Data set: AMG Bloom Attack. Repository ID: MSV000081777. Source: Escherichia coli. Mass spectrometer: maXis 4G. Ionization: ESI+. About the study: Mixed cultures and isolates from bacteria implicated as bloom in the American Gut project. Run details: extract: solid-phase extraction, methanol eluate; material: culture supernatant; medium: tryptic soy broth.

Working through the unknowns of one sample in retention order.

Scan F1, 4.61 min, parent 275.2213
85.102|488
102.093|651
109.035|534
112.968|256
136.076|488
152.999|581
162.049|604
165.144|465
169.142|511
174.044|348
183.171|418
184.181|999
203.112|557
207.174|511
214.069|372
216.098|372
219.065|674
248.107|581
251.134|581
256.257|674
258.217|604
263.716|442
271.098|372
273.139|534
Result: Ion formula probably C15H31O4+.

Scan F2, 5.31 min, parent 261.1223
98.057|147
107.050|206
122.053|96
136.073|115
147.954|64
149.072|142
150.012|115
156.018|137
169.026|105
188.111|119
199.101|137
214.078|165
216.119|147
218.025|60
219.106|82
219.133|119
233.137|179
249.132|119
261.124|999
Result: Ion formula probably C14H17N2O3+. A better scan would help confirm this.

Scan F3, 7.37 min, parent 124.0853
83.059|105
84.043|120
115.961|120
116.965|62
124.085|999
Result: Ion formula probably C6H10N3+.
